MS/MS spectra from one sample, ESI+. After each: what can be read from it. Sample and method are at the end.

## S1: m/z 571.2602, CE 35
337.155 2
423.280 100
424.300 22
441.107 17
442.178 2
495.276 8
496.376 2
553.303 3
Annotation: Tentative formulas, best first: C26H43N4O6S2+ (score 0.15, explains 77%). Retention 64.9 min.

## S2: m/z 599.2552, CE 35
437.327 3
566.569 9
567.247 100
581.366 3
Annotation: Tentative formulas, best first: C27H45N4O5P2S+ (score 0.19, explains 78%). Retention 64.9 min.

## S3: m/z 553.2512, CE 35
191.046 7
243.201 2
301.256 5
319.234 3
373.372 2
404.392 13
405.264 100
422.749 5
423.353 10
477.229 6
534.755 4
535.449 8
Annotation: Tentative formulas, best first: C31H38FN2O4S+ (score 0.23, explains 59%). Retention 65.8 min.

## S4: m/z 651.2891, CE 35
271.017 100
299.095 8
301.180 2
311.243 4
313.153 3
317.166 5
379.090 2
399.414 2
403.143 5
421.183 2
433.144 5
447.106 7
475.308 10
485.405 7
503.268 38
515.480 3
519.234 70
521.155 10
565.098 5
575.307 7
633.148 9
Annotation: Tentative formulas, best first: C27H47N4O12S+ (score 0.26, explains 83%). The spectrum may be mixed. Retention 67.2 min.

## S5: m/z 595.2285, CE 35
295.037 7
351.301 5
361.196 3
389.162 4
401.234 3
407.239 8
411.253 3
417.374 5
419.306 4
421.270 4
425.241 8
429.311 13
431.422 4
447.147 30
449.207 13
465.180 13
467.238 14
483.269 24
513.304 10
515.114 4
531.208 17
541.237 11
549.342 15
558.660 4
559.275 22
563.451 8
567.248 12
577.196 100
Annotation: Tentative formulas, best first: C26H40N2NaO10S+ (score 0.11, explains 61%). Retention 67.7 min.

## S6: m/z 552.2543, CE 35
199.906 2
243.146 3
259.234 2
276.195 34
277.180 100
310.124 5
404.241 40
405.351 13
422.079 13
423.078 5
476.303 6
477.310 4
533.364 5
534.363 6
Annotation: Tentative formulas, best first: C26H38N3O10+ (score 0.08, explains 51%). Retention 68.5 min.

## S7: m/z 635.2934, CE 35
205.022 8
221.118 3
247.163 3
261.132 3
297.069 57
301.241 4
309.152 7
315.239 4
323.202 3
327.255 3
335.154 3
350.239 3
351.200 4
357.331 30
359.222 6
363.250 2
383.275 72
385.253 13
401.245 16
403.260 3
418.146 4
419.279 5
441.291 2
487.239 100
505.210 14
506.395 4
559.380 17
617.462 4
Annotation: Tentative formulas, best first: C27H47N4O11S+ (score 0.23, explains 89%). Retention 69.5 min.

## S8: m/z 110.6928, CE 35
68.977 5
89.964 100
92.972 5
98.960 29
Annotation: Reads as inorganic or metal-containing ion. (p = 0.65) The spectrum may be mixed. Retention 69.9 min.

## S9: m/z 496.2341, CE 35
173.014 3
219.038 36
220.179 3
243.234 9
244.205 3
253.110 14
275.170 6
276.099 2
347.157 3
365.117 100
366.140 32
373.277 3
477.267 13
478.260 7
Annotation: Tentative formulas, best first: C20H40N3O7P2+ (score 0.30, explains 70%). Retention 71.2 min.

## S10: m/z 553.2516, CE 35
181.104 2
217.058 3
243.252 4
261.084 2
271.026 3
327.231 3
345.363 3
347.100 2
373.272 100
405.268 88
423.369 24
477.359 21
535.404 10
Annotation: Tentative formulas, best first: C28H38N2NaO8+ (score 0.21, explains 56%). Retention 76.4 min.

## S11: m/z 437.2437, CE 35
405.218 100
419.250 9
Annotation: Neutral losses: CH4O to 405.218. Tentative formulas, best first: C26H33N2O4+ (score 0.50, explains 64%). Top candidate: [M+H]+ of C26H32N2O4. Retention 77.1 min.

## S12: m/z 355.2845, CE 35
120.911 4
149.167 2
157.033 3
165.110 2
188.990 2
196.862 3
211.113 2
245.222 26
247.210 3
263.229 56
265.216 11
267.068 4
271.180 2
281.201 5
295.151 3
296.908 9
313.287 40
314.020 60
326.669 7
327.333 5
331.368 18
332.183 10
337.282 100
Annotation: Tentative composition C21H39O4+. This scan alone may not settle the call. Much of the strong signal is not assigned to this ion. Retention 77.2 min.

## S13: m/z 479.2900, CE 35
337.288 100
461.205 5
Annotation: Tentatively Dehydroemetine, CCC1=C(CC2NCCc3cc(OC)c(OC)cc32)CC2c3cc(OC)c(OC)cc3CCN2C1 or a related isomer (C29H38N2O4, [M+H]+). (p = 0.64). Retention 77.7 min.
Peak assignments: 337.288 = C25H37+
Candidates for C29H38N2O4 [M+H]+, with the chance of each: Dehydroemetine, CCC1=C(CC2NCCc3cc(OC)c(OC)cc32)CC2c3cc(OC)c(OC)cc3CCN2C1 (0.32) | O-Methylpsychotrine, CCC1CN2CCc3cc(OC)c(OC)cc3C2CC1CC1=NCCc2cc(OC)c(OC)cc21 (0.04) | something else (0.64)

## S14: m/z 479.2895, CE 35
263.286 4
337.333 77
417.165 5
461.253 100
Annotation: Tentative composition C29H39N2O4+. This scan alone may not settle the call. Retention 79.4 min.

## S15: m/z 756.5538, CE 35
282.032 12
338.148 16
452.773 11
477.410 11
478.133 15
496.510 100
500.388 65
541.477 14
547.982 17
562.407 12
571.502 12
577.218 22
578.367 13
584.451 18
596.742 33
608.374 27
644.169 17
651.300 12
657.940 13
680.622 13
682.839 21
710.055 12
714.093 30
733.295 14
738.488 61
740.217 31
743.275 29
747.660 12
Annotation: Tentatively the lipid PC 34:3 (C42H78NO8P, [M+H]+). Much of the strong signal is not assigned to this ion. Retention 82.5 min.

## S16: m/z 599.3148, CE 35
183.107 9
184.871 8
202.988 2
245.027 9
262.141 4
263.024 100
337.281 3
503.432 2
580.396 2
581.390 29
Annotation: Tentative formulas, best first: C33H47N2O6S+ (score 0.21, explains 65%). Retention 82.6 min.

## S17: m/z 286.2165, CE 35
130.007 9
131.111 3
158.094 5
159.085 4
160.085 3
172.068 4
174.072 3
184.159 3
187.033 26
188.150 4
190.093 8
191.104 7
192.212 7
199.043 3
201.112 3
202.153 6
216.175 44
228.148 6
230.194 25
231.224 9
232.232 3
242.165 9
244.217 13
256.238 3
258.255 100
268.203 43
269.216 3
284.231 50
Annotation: Tentative composition C19H28NO+. Much of the strong signal is not assigned to this ion. Retention 85.4 min.

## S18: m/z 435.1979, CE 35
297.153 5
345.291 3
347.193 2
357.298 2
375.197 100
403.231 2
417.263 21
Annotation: Tentative formulas, best first: C18H31N2O10+ (score 0.08, explains 49%). Retention 91.7 min.

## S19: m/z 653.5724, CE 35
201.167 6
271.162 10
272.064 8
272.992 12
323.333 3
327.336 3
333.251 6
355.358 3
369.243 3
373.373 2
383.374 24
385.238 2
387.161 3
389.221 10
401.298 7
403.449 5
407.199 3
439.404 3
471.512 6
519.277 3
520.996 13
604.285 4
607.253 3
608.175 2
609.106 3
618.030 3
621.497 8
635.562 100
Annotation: Neutral losses: H2O to 635.562. Tentative formulas, best first: C41H73N4O2+ (score 0.09, explains 37%). Retention 96.6 min.

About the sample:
Listed for the study as a whole: Petroselinum crispum, blank sample
Acquired on: LTQ-FT (Thermo Fisher Scientific)
Sample metadata: organism: Petroselinum crispum; tissue: root; treatment: cultivation shelf grown, 15N labeled
Study: LC-MS analysis of parsley
